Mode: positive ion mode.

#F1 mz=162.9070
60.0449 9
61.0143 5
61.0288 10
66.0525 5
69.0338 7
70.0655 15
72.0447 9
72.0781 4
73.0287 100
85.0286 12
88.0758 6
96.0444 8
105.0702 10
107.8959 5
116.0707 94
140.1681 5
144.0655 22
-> Formula: undetermined. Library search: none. Observed at 371 s.

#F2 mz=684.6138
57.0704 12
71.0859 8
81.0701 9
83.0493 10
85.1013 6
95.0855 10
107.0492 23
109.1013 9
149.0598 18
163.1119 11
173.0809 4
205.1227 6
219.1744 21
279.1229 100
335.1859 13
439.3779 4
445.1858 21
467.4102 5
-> Composition C41H82NO6+; not identified further. Observed at 418 s.

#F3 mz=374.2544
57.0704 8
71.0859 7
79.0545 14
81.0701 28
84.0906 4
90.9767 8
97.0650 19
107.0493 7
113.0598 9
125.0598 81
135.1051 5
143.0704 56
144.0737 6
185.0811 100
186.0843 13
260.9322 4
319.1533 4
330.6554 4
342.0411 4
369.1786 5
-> Likely formula C19H32O6 ([M+NH4]+, ion C19H36NO6+). Observed at 349 s.
Peak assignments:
57.0704 = C4H9+
71.0859 = C5H11+
79.0545 = C6H7+
81.0701 = C6H9+
97.0650 = C6H9O+
107.0493 = C7H7O+
113.0598 = C6H9O2+
125.0598 = C7H9O2+
143.0704 = C7H11O3+
185.0811 = C9H13O4+ (loss of C10H23NO2)

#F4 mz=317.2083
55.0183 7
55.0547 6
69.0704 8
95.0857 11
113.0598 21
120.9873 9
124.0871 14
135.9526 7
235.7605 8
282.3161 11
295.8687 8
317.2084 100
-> Tentative composition C18H30NaO3+. Another ion of the same compound would help confirm this. Observed at 320 s.

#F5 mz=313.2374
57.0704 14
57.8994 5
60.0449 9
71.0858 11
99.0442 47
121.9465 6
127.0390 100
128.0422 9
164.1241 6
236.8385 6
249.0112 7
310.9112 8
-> Likely formula C18H32O4 ([M+H]+, ion C18H33O4+). Observed at 397 s.
Peak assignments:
57.0704 = C4H9+
71.0858 = C5H11+
99.0442 = C5H7O2+
127.0390 = C6H7O3+ (loss of C12H26O)

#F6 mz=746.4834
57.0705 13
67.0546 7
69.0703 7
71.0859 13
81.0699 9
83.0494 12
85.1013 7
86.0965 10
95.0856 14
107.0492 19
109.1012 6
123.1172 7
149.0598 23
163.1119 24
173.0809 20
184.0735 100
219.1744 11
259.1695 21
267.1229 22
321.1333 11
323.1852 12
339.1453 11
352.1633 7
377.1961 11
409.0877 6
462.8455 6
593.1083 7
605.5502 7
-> By mass alone: 173.0809 C8H13O4+, 163.1119 C11H15O+, 123.1172 C9H15+, 109.1012 C8H13+, 107.0492 C7H7O+, 95.0856 C7H11+, 86.0965 C5H12N+, 85.1013 C6H13+, 83.0494 C5H7O+, 81.0699 C6H9+, 71.0859 C5H11+, 69.0703 C5H9+, 67.0546 C5H7+. Tentative formulas, best first: C42H68NO10+, score 0.29. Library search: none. Observed at 384 s.

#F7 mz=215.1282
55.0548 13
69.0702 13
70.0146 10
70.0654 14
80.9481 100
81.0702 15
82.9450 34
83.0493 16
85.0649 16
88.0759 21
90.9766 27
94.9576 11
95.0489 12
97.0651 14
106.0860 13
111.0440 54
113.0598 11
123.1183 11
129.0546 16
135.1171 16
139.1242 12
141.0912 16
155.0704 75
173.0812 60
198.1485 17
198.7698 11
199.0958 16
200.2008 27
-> Mass differences fit C3H6 to 173.0812, C6H10O4 to 69.0702. By mass alone: 173.0812 C8H13O4+, 155.0704 C8H11O3+, 141.0912 C8H13O2+, 135.1171 C10H15+, 129.0546 C6H9O3+, 113.0598 C6H9O2+, 111.0440 C6H7O2+, 106.0860 C4H12NO2+, 97.0651 C6H9O+, 95.0489 C6H7O+, 85.0649 C5H9O+, 83.0493 C5H7O+, 81.0702 C6H9+, 70.0654 C4H8N+, 69.0702 C5H9+. Formula: undetermined. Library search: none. Observed at 186 s.

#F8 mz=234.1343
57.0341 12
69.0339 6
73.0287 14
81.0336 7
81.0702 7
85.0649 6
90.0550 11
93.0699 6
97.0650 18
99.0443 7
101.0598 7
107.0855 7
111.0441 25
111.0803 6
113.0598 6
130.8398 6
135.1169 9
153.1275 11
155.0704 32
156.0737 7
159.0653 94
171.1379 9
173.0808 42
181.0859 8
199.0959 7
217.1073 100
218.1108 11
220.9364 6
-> Likely formula C10H16O5 ([M+NH4]+, ion C10H20NO5+). A better scan would help confirm this. Observed at 75 s.
Peak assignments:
57.0341 = C3H5O+ (loss of C7H15NO4)
69.0339 = C4H5O+ (loss of C6H15NO4)
73.0287 = C3H5O2+ (loss of C7H15NO3)
81.0336 = C5H5O+ (loss of C5H15NO4)
81.0702 = C6H9+ (loss of C4H11NO5)
85.0649 = C5H9O+ (loss of C5H11NO4)
93.0699 = C7H9+ (loss of C3H11NO5)
97.0650 = C6H9O+ (loss of C4H11NO4)
99.0443 = C5H7O2+ (loss of C5H13NO3)
101.0598 = C5H9O2+ (loss of C5H11NO3)
107.0855 = C8H11+ (loss of C2H9NO5)
111.0441 = C6H7O2+ (loss of C4H13NO3)
111.0803 = C7H11O+ (loss of C3H9NO4)
113.0598 = C6H9O2+ (loss of C4H11NO3)
155.0704 = C8H11O3+ (loss of C2H9NO2)
159.0653 = C7H11O4+ (loss of C3H9NO)
173.0808 = C8H13O4+ (loss of C2H7NO)
181.0859 = C10H13O3+ (loss of 2 H2O + NH3)
199.0959 = C10H15O4+ (loss of H2O + NH3)
217.1073 = C10H17O5+ (loss of NH3)

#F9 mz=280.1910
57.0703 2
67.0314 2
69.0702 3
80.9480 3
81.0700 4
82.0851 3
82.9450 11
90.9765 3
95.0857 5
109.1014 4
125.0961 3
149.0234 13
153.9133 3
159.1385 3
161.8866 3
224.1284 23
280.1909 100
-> Tentative composition C16H26NO3+. Observed at 309 s.
Peak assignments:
57.0703 = C4H9+
69.0702 = C5H9+
81.0700 = C6H9+ (loss of C10H17NO3)
95.0857 = C7H11+ (loss of C9H15NO3)
109.1014 = C8H13+ (loss of C8H13NO3)
125.0961 = C8H13O+ (loss of C8H13NO2)
149.0234 = C8H5O3+ (loss of C8H21N)
159.1385 = C9H19O2+ (loss of C7H7NO)
224.1284 = C12H18NO3+ (loss of C4H8)
280.1909 = precursor

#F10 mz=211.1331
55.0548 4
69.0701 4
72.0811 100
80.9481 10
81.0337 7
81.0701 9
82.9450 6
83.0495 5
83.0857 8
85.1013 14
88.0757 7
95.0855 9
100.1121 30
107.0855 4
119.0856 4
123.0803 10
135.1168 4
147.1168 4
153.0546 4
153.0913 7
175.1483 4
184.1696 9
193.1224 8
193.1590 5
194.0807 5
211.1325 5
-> Likely formula C12H18O3 ([M+H]+, ion C12H19O3+). Much of the strong signal is not assigned to this ion. Observed at 235 s.

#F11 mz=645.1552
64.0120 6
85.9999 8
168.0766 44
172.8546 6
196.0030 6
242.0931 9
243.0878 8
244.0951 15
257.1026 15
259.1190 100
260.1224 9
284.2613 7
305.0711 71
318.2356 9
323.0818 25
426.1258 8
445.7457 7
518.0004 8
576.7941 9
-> Tentative composition C26H29N8O8S2+. Observed at 247 s.
Peak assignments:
168.0766 = C7H10N3O2+
242.0931 = C13H12N3O2+

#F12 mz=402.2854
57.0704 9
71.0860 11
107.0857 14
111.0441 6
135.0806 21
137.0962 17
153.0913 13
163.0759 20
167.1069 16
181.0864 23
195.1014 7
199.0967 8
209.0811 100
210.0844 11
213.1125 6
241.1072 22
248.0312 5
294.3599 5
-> Tentative composition C21H40NO6+. Observed at 377 s.
Peak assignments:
57.0704 = C4H9+
71.0860 = C5H11+
107.0857 = C8H11+
111.0441 = C6H7O2+
135.0806 = C9H11O+
137.0962 = C9H13O+
153.0913 = C9H13O2+
163.0759 = C10H11O2+
167.1069 = C10H15O2+
181.0864 = C10H13O3+
195.1014 = C11H15O3+
199.0967 = C10H15O4+
209.0811 = C11H13O4+ (loss of C10H27NO2)
213.1125 = C11H17O4+ (loss of C10H23NO2)

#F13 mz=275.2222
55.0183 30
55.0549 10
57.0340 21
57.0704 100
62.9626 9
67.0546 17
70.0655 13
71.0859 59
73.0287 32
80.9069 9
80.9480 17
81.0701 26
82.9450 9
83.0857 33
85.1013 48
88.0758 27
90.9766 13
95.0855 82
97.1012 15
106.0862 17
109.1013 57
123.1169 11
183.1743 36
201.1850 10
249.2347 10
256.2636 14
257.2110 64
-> Mass differences fit H2O to 257.2110. By mass alone: 97.1012 C7H13+, 85.1013 C6H13+, 83.0857 C6H11+, 73.0287 C3H5O2+, 71.0859 C5H11+, 70.0655 C4H8N+, 67.0546 C5H7+, 57.0704 C4H9+, 57.0340 C3H5O+, 55.0183 C3H3O+. Formula: undetermined. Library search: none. Observed at 305 s.

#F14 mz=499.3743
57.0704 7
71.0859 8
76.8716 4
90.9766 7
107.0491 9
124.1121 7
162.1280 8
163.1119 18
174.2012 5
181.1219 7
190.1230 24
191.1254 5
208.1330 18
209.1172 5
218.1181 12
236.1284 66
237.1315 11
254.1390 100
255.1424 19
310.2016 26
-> Tentative composition C27H51N2O6+. Observed at 397 s.
Peak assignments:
57.0704 = C4H9+
71.0859 = C5H11+
107.0491 = C7H7O+
124.1121 = C8H14N+
162.1280 = C11H16N+
163.1119 = C11H15O+
181.1219 = C11H17O2+
190.1230 = C12H16NO+
208.1330 = C12H18NO2+
209.1172 = C12H17O3+
218.1181 = C13H16NO2+
236.1284 = C13H18NO3+
254.1390 = C13H20NO4+
310.2016 = C17H28NO4+ (loss of C10H23NO2)

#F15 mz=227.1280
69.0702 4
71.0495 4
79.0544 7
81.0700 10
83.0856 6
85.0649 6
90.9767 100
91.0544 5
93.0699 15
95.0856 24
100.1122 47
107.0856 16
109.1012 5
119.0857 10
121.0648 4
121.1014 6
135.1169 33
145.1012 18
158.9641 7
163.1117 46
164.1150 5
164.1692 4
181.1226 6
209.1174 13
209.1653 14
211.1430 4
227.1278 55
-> Likely formula C12H18O4 ([M+H]+, ion C12H19O4+). Observed at 202 s.
Peak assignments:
69.0702 = C5H9+ (loss of C7H10O4)
71.0495 = C4H7O+ (loss of C8H12O3)
79.0544 = C6H7+ (loss of C6H12O4)
81.0700 = C6H9+ (loss of C6H10O4)
83.0856 = C6H11+ (loss of C6H8O4)
85.0649 = C5H9O+ (loss of C7H10O3)
91.0544 = C7H7+ (loss of C5H12O4)
93.0699 = C7H9+ (loss of C5H10O4)
95.0856 = C7H11+ (loss of C5H8O4)
107.0856 = C8H11+ (loss of C4H8O4)
109.1012 = C8H13+ (loss of C4H6O4)
119.0857 = C9H11+ (loss of C3H8O4)
121.0648 = C8H9O+ (loss of C4H10O3)
121.1014 = C9H13+ (loss of C3H6O4)
135.1169 = C10H15+ (loss of C2H4O4)
145.1012 = C11H13+ (loss of CH6O4)
163.1117 = C11H15O+ (loss of CH2O2 + H2O)
181.1226 = C11H17O2+ (loss of CH2O2)
209.1174 = C12H17O3+ (loss of H2O)
227.1278 = precursor

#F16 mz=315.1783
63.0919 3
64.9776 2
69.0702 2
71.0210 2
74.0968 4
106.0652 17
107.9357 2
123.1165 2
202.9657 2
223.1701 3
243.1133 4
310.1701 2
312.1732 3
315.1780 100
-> By mass alone: 123.1165 C9H15+, 106.0652 C7H8N+, 74.0968 C4H12N+, 69.0702 C5H9+. Formula: undetermined. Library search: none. Observed at 220 s.

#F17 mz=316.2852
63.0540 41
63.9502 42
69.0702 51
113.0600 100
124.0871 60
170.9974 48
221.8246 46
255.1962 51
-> Tentative composition C18H38NO3+. Observed at 317 s.

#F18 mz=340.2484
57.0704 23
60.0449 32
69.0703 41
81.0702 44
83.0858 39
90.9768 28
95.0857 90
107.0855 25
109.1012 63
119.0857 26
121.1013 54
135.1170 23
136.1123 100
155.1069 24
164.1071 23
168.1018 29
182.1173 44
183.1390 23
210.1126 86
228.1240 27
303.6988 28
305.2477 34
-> Tentative composition C19H34NO4+. Observed at 347 s.
Peak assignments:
57.0704 = C4H9+
69.0703 = C5H9+
81.0702 = C6H9+
83.0858 = C6H11+
95.0857 = C7H11+
107.0855 = C8H11+
109.1012 = C8H13+
119.0857 = C9H11+
121.1013 = C9H13+
135.1170 = C10H15+
155.1069 = C9H15O2+ (loss of C10H19NO2)
164.1071 = C10H14NO+ (loss of C9H20O3)
168.1018 = C9H14NO2+ (loss of C10H20O2)
182.1173 = C10H16NO2+ (loss of C9H18O2)
183.1390 = C11H19O2+ (loss of C8H15NO2)
210.1126 = C11H16NO3+ (loss of C8H18O)
228.1240 = C11H18NO4+ (loss of C8H16)

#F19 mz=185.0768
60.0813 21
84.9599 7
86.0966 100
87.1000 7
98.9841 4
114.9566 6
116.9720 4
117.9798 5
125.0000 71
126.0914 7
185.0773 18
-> Composition C5H15NO4P+; not identified further. The selected precursor is its M+1 isotope peak. Observed at 27 s.

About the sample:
Species: Homo sapiens
Acquired on: Q Exactive
This injection: material: human milk
